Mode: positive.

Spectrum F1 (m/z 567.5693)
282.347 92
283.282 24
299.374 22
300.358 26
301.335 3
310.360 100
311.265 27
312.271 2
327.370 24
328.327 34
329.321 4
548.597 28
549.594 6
Tentative composition C36H73N2O2+. What was isolated is the M+2 isotope of that ion. It comes off at 60.3 min.

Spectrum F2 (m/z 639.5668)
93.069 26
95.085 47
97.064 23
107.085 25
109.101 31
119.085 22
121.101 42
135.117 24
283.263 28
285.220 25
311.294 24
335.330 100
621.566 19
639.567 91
Formula candidates: C43H75O3+ (92% of fragment height); C38H75N2O5+ (92% of fragment height). Top candidate: [M+H]+ of C43H74O3. If C43H75O3+: fragment formulas: 335.330 C23H43O+, 311.294 C20H39O2+, 285.220 C20H29O+, 283.263 C18H35O2+, 135.117 C10H15+, 121.101 C9H13+, 119.085 C9H11+, 109.101 C8H13+, 107.085 C8H11+, 97.064 C6H9O+, 95.085 C7H11+, 93.069 C7H9+. It comes off at 61.2 min.

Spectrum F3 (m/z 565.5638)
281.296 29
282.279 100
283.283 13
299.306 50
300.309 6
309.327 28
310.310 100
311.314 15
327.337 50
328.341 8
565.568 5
Likely N-[2-(hexadecanoylamino)ethyl]octadecanamide, CCCCCCCCCCCCCCCCCC(=O)NCCNC(=O)CCCCCCCCCCCCCCC or a close isomer (C36H72N2O2, [M+H]+). Confidence 0.73. It comes off at 60.3 min.
Structure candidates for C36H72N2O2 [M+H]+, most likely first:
N-[2-(hexadecanoylamino)ethyl]octadecanamide, CCCCCCCCCCCCCCCCCC(=O)NCCNC(=O)CCCCCCCCCCCCCCC: 73%
other: 27%
Annotated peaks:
565.568 precursor
327.337 C20H43N2O+
310.310 C20H40NO+
309.327 C20H41N2+
299.306 C18H39N2O+
282.279 C18H36NO+
281.296 C18H37N2+

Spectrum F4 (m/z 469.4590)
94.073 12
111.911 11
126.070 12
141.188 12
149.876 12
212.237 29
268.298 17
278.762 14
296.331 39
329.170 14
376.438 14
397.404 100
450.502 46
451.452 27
Tentative composition C30H61O3+. This scan alone may not settle the call. It comes off at 61.3 min.

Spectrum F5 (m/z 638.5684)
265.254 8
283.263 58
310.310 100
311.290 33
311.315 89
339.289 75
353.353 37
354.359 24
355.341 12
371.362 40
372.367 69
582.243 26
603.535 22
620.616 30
Composition C39H76NO5+; not identified further. It comes off at 61.6 min.

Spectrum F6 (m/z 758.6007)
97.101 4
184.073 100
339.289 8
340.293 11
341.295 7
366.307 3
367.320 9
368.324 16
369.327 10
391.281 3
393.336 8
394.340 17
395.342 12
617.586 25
Tentative composition C43H85NO7P+. Likely class: Glycerophospholipids. Confidence 0.81. It comes off at 61.0 min.
Annotated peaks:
617.586 C41H77O3+
393.336 C25H45O3+
367.320 C23H43O3+
339.289 C21H39O3+
184.073 C5H15NO4P+

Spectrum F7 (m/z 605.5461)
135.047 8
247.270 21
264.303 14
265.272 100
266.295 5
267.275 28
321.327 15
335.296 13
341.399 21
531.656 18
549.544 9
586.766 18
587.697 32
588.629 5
Composition C39H73O4+; not identified further. This scan alone may not settle the call. It comes off at 60.1 min.

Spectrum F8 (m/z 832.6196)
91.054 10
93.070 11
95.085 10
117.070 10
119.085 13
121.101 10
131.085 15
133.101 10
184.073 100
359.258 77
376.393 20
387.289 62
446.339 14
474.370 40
Tentative composition C49H87NO7P+. Confidence 0.59. It comes off at 62.1 min.
Annotated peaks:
474.370 C26H53NO4P+
387.289 C25H39O3+
376.393 C26H50N+
359.258 C23H35O3+
184.073 C5H15NO4P+
133.101 C10H13+
131.085 C10H11+
121.101 C9H13+
119.085 C9H11+
117.070 C9H9+
95.085 C7H11+
93.070 C7H9+
91.054 C7H7+

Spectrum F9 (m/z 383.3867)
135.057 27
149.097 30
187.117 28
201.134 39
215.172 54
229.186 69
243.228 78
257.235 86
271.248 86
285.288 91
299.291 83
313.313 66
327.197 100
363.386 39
Tentative composition C25H51O2+. This scan alone may not settle the call. Much of the strong signal is not assigned to this ion. It comes off at 59.8 min.

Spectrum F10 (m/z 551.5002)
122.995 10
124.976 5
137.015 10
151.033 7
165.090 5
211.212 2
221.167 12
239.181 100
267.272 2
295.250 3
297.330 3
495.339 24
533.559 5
Tentative composition C35H67O4+. This scan alone may not settle the call. It comes off at 61.1 min.

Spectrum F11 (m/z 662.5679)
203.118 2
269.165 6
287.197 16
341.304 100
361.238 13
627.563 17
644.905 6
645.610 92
Likely formula C41H72O5 ([M+NH4]+, ion C41H76NO5+). It comes off at 61.8 min.

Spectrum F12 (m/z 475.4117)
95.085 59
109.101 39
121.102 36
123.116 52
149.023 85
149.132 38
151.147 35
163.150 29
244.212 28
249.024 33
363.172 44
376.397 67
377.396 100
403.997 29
Tentative composition C31H55O3+. This scan alone may not settle the call. It comes off at 62.4 min.

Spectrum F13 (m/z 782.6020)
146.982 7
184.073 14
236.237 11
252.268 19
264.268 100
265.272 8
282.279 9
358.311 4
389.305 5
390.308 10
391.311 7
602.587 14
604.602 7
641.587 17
Tentative composition C45H85NO7P+. This scan alone may not settle the call. Confidence 0.70. It comes off at 60.7 min.
Annotated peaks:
641.587 C43H77O3+
604.602 C40H78NO2+
602.587 C40H76NO2+
389.305 C25H41O3+
358.311 C24H40NO+
282.279 C18H36NO+
264.268 C18H34N+
252.268 C17H34N+
236.237 C16H30N+
184.073 C5H15NO4P+

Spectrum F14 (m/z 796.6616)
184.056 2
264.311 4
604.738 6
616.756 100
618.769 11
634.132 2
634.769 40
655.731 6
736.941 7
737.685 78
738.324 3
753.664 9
Composition C47H90NO8+; not identified further. This scan alone may not settle the call. Much of the strong signal is not assigned to this ion. It comes off at 61.9 min.

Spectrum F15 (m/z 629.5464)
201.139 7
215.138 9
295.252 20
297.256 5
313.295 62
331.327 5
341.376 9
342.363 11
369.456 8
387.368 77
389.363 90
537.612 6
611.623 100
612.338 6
Composition C41H73O4+; not identified further. This scan alone may not settle the call. Much of the strong signal is not assigned to this ion. It comes off at 62.0 min.

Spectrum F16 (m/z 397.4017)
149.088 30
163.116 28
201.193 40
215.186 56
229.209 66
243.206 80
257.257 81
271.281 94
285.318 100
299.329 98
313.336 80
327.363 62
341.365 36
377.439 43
Likely formula C26H52O2 ([M+H]+, ion C26H53O2+). Much of the strong signal is not assigned to this ion. It comes off at 61.3 min.

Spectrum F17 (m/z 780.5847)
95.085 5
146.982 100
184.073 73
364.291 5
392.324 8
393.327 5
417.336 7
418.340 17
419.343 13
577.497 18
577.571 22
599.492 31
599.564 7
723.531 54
Tentative composition C45H83NO7P+. This scan alone may not settle the call. Confidence 0.83. It comes off at 59.7 min.
Annotated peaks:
723.531 C42H76O7P+ loss of C3H7N
577.571 C42H73+
417.336 C27H45O3+
184.073 C5H15NO4P+
95.085 C7H11+

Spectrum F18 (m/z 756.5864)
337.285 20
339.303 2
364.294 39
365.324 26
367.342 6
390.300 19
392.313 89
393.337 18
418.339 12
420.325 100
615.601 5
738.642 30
Tentative composition C43H83NO7P+. This scan alone may not settle the call. It comes off at 61.6 min.

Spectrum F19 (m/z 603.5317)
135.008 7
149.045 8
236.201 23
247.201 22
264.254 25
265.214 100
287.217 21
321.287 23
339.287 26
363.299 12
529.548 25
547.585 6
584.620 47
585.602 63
Tentative composition C39H71O4+. It comes off at 61.8 min.

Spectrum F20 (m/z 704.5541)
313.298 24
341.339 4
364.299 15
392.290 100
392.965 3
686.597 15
Probably PE O-34:1, C39H78NO7P, as [M+H]+. Confidence 0.82. It comes off at 60.2 min.
Annotated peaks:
392.290 C20H43NO4P+

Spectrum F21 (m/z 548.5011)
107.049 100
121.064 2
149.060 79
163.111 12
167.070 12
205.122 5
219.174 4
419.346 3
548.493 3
Likely Irganox 1076, CCCCCCCCCCCCCCCCCCOC(=O)CCc1cc(C(C)(C)C)c(O)c(C(C)(C)C)c1 or a close isomer (C35H62O3, [M+NH4]+). Confidence 0.82. It comes off at 62.3 min.
Structure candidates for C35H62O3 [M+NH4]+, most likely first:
Irganox 1076, CCCCCCCCCCCCCCCCCCOC(=O)CCc1cc(C(C)(C)C)c(O)c(C(C)(C)C)c1: 82%
other: 18%
Annotated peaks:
219.174 C15H23O+
205.122 C13H17O2+
167.070 C9H11O3+
163.111 C11H15O+
149.060 C9H9O2+
107.049 C7H7O+

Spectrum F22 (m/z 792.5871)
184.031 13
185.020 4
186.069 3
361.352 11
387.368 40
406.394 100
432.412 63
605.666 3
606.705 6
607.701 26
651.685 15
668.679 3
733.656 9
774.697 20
Tentative composition C46H83NO7P+. Much of the strong signal is not assigned to this ion. It comes off at 60.0 min.

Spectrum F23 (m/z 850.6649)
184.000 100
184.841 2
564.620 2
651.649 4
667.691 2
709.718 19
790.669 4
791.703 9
Likely formula C50H92NO7P ([M+H]+, ion C50H93NO7P+). This scan alone may not settle the call. Confidence 0.74. It comes off at 61.5 min.
Annotated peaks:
184.000 C3H7NO6P+

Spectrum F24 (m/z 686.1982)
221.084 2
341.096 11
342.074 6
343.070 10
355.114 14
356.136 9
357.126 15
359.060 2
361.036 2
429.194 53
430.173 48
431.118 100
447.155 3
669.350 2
Likely siloxane background ion. This scan alone may not settle the call. Confidence 0.93. It comes off at 61.3 min.

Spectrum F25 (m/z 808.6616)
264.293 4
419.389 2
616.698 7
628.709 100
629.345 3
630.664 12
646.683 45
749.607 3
Composition C48H90NO8+; not identified further. This scan alone may not settle the call. Much of the strong signal is not assigned to this ion. It comes off at 60.4 min.

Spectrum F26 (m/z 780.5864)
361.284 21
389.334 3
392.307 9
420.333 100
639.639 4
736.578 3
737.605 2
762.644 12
Tentative composition C45H83NO7P+. It comes off at 61.5 min.

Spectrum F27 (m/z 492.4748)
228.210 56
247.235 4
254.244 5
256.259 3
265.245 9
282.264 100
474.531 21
Composition C32H62NO2+; not identified further. This scan alone may not settle the call. Much of the strong signal is not assigned to this ion. It comes off at 59.9 min.

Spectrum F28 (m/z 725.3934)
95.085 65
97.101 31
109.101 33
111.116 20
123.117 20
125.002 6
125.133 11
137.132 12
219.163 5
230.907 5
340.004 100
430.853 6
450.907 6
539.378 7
Fragments with one fitting formula: 137.132 C10H17+, 125.133 C9H17+, 123.117 C9H15+, 111.116 C8H15+, 109.101 C8H13+, 97.101 C7H13+, 95.085 C7H11+. It comes off at 62.4 min.

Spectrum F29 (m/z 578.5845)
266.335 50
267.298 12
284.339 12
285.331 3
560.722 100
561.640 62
Tentative composition C38H76NO2+. Much of the strong signal is not assigned to this ion. It comes off at 62.1 min.

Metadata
Organism: Homo sapiens
Acquired on: LTQ Orbitrap Velos
Method: lipidomics, positive mode
Material: Calu-3 2B4 cells
Treatment: MERS-CoV delta35 mutant infection
Time: 7 hours
Dataset: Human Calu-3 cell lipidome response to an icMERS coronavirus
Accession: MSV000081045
